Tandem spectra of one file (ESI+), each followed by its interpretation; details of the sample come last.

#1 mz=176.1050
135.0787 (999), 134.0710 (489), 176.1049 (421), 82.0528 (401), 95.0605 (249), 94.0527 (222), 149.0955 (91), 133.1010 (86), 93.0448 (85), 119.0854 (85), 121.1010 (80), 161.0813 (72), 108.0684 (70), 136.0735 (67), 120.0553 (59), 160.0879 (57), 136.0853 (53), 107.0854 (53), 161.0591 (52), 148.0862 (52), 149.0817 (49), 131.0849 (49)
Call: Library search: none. No confident formula. Small ions: 161.0813 C7H13O4+, 134.0710 C7H8N3+, 120.0553 C6H6N3+, 119.0854 C9H11+, 107.0854 C8H11+. Retention 9.6 min.

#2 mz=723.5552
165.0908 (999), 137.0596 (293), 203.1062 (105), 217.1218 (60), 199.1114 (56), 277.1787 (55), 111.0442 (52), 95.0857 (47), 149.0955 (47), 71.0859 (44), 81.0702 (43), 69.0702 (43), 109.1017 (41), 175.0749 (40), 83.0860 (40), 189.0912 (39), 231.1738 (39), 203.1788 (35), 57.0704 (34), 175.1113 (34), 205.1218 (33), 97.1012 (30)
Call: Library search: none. No confident formula. Small ions: 111.0442 C6H7O2+. Retention 9.6 min.

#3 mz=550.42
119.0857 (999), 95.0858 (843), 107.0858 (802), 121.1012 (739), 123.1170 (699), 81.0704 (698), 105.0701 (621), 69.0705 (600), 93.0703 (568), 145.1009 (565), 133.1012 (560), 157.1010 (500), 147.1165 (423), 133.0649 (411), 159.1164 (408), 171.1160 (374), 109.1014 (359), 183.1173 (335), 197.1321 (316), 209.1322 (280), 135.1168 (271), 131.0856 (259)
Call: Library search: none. No confident formula. Small ions: 157.1010 C12H13+, 131.0856 C10H11+, 123.1170 C9H15+, 119.0857 C9H11+, 109.1014 C8H13+, 107.0858 C8H11+, 105.0701 C8H9+, 95.0858 C7H11+, 93.0703 C7H9+, 81.0704 C6H9+, 69.0705 C5H9+. Retention 9.7 min.

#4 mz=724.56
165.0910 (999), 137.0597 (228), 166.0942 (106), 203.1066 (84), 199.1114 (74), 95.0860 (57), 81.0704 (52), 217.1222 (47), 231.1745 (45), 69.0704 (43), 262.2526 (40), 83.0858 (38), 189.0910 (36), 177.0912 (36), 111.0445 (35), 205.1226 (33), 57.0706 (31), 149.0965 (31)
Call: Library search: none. No confident formula. Small ions: 95.0860 C7H11+, 81.0704 C6H9+. Retention 9.7 min.

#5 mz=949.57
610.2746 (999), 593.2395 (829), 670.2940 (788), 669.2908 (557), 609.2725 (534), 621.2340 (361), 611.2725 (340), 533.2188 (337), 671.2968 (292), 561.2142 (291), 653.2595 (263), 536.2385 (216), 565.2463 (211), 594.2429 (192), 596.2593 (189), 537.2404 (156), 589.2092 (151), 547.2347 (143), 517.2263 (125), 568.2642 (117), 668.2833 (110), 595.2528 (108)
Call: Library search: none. No confident formula. Retention 9.7 min.

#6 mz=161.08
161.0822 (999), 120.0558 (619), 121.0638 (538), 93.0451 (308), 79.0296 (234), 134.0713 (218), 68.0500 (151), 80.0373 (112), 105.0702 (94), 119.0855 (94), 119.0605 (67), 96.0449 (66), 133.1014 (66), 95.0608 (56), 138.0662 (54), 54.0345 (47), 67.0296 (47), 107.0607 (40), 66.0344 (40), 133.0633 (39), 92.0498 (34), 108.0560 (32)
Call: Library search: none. No confident formula. Small ions: 108.0560 C5H6N3+, 107.0607 C6H7N2+, 96.0449 C5H6NO+, 95.0608 C5H7N2+, 93.0451 C5H5N2+, 92.0498 C6H6N+, 79.0296 C4H3N2+, 68.0500 C4H6N+, 67.0296 C3H3N2+, 66.0344 C4H4N+, 54.0345 C3H4N+. Retention 9.7 min.

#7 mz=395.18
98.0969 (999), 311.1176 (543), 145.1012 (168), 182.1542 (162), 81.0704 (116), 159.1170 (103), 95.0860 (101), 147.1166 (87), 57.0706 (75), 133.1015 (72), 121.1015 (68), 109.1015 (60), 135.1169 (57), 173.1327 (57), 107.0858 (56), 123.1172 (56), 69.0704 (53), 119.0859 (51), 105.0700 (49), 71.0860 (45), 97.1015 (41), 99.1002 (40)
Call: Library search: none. No confident formula. Small ions: 173.1327 C13H17+, 159.1170 C12H15+, 123.1172 C9H15+, 119.0859 C9H11+, 109.1015 C8H13+, 107.0858 C8H11+, 98.0969 C6H12N+, 95.0860 C7H11+, 81.0704 C6H9+, 69.0704 C5H9+. Retention 9.7 min.

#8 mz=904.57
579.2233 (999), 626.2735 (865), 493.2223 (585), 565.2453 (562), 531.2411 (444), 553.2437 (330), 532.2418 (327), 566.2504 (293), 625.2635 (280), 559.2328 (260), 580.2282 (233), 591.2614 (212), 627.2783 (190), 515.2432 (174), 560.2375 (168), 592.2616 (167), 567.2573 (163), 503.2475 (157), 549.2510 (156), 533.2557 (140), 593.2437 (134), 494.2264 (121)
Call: Best ion formula, uncertain: C55H75N4O7+. What was isolated is the M+1 isotope of that ion. Retention 9.7 min.

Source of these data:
Sample origin: Euphorbiaceae
Instrument: Q-Exactive Plus
Preparation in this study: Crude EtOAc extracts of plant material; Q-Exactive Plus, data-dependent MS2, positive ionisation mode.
Material: plant crude extract
Method: Q-Exactive Plus, ddMS2, positive mode
Setting: New Caledonia
Extract: ethyl acetate
Study: New Caledonian Euphorbiaceae part1
